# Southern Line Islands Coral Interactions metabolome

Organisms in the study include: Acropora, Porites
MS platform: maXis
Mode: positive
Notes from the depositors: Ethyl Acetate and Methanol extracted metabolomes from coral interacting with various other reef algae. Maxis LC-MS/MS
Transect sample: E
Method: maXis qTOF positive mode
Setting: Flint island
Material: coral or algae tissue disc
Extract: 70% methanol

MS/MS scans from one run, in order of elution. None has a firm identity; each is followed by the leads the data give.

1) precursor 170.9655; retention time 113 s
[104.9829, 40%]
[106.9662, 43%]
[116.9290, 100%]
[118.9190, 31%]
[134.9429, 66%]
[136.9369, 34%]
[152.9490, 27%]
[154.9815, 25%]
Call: Likely inorganic or metal-containing ion. This scan alone may not settle the call. Estimated probability 0.71.

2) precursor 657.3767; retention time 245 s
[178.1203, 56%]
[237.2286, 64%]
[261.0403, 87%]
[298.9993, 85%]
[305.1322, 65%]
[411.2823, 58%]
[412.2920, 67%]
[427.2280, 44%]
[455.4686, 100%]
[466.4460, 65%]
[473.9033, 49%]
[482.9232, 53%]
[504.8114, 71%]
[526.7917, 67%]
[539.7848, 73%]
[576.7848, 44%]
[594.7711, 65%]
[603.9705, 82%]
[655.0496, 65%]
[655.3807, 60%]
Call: Tentative composition C28H58NaO15+. Another ion of the same compound would help confirm this.

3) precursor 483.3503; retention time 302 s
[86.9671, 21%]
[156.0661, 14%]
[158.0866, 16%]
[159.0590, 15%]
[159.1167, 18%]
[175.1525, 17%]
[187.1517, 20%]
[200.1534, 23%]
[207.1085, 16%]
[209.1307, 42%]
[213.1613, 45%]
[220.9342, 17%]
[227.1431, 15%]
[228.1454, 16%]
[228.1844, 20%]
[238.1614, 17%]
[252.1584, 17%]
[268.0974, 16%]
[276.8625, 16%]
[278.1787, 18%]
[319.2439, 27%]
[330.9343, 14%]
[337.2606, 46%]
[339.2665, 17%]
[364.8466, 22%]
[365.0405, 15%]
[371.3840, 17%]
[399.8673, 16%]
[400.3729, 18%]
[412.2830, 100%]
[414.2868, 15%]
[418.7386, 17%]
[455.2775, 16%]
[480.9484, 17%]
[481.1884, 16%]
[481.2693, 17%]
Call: Likely glycocholic acid, CC(CCC(=O)NCC(=O)O)C1CCC2C3C(O)CC4CC(O)CCC4(C)C3CC(O)C12C or a close isomer (C26H43NO6, [M+NH4]+). This scan alone may not settle the call. Estimated probability 0.73.
Candidates for C26H43NO6 [M+NH4]+, with the chance of each: glycocholic acid, CC(CCC(=O)NCC(=O)O)C1CCC2C3C(O)CC4CC(O)CCC4(C)C3CC(O)C12C 15%; CC(CCC(=O)NCC(=O)O)C1CCC2C3CC(O)C4CC(O)CCC4(C)C3CC(O)C12C 8%; CC(CCC(=O)NCC(=O)O)C1CCC2C3(O)CCC4CC(O)CCC4(C)C3CC(O)C12C 7%; glycohyocholic acid, CC(CCC(=O)NCC(=O)O)C1CCC2C3C(O)C(O)C4CC(O)CCC4(C)C3CCC12C 5%; CC(CCC(=O)C(N)C(=O)O)C1CCC2C3C(O)CC4CC(O)CCC4(C)C3CC(O)C12C 3%; something else 62%
Peak formulas, by exact mass: m/z 412.2830 C26H38NO3+ loss of H9NO3; m/z 319.2439 C24H31+; m/z 252.1584 C14H22NO3+; m/z 238.1614 C17H20N+; m/z 227.1431 C16H19O+; m/z 159.1167 C12H15+; m/z 156.0661 C7H10NO3+

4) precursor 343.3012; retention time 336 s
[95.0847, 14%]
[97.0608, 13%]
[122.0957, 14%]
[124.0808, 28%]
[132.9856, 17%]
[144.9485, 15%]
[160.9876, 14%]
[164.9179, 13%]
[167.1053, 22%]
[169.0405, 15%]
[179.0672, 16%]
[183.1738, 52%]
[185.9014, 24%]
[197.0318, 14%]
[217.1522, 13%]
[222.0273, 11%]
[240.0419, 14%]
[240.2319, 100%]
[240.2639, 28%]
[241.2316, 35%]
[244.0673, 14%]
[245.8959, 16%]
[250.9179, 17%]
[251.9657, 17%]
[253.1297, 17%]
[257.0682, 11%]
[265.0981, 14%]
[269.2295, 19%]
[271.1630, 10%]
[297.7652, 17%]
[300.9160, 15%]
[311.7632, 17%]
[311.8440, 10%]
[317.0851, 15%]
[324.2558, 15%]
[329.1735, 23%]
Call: Tentative composition C19H39N2O3+. This scan alone may not settle the call. Much of the strong signal is not assigned to this ion.

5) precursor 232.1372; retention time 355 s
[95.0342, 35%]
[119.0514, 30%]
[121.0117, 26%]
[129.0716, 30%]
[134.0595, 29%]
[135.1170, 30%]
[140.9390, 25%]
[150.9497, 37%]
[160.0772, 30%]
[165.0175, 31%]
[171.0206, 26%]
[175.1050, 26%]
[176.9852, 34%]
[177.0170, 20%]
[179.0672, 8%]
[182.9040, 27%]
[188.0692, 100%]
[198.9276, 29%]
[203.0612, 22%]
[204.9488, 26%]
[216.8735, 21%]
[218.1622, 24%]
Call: Tentative composition C14H18NO2+. This scan alone may not settle the call. Much of the strong signal is not assigned to this ion.

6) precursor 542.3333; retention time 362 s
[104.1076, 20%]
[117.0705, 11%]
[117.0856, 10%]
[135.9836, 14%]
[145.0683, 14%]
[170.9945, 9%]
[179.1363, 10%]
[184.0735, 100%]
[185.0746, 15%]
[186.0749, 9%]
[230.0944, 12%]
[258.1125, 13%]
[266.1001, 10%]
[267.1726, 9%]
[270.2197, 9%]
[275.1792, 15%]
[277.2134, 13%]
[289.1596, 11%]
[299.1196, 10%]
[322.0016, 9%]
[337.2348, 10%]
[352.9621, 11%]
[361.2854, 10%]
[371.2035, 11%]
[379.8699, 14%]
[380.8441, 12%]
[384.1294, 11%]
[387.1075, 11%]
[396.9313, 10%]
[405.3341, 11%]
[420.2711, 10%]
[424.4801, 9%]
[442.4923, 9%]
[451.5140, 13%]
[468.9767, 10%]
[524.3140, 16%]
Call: Tentative composition C28H49NO7P+. This scan alone may not settle the call. Estimated probability 0.56.
Peak formulas, by exact mass: m/z 524.3140 C28H47NO6P+ loss of H2O; m/z 405.3341 C26H45O3+; m/z 337.2348 C20H33O4+; m/z 277.2134 C18H29O2+; m/z 270.2197 C19H28N+; m/z 186.0749 C8H12NO4+; m/z 184.0735 C5H15NO4P+; m/z 117.0705 C9H9+; m/z 104.1076 C5H14NO+

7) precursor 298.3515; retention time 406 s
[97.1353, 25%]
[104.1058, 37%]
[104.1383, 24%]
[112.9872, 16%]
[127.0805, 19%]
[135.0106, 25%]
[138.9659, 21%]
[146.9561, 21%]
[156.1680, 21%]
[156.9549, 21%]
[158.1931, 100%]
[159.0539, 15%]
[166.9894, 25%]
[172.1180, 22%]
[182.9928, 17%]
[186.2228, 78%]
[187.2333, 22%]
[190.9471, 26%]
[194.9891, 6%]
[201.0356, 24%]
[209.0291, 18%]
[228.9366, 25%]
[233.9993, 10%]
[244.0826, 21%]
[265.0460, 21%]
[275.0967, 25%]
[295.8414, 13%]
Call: Tentative composition C20H44N+. This scan alone may not settle the call. Much of the strong signal is not assigned to this ion.

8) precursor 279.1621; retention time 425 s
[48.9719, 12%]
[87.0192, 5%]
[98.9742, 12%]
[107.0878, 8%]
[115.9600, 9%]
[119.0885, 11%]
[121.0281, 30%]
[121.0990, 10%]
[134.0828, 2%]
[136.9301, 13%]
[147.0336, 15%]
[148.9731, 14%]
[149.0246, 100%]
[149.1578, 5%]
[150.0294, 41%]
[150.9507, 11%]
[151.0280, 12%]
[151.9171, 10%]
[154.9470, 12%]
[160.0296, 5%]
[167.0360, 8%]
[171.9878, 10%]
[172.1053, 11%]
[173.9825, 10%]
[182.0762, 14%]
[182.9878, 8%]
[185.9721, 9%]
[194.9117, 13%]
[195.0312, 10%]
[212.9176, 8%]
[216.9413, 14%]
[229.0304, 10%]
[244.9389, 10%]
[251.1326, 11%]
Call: Tentative composition C16H23O4+. This scan alone may not settle the call. Much of the strong signal is not assigned to this ion.

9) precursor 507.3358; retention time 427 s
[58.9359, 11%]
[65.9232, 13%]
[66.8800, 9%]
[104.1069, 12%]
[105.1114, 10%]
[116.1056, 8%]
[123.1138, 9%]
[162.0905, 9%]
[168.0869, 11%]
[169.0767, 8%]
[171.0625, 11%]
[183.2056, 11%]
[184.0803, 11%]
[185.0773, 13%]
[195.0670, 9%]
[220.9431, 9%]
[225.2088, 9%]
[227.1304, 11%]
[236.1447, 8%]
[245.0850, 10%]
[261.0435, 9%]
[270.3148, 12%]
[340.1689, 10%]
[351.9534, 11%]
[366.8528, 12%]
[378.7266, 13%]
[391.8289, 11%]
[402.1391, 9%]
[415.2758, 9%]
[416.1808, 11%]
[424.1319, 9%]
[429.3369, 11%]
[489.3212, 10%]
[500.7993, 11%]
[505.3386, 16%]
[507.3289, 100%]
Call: Tentative composition C27H48NaO7+. Another ion of the same compound would help confirm this. Much of the strong signal is not assigned to this ion.

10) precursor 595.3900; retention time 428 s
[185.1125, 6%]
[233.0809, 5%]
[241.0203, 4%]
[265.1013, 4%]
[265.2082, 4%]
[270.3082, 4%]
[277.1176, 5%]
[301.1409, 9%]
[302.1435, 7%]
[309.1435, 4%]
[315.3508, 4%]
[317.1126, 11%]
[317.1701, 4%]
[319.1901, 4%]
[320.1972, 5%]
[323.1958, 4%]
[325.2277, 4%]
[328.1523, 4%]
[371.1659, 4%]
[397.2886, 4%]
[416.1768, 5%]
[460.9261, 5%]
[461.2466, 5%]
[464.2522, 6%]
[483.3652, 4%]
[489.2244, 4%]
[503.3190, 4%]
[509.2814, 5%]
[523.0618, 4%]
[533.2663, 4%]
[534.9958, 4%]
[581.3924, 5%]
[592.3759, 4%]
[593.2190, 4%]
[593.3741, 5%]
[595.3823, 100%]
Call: Tentative composition C31H56NaO9+. Another ion of the same compound would help confirm this.
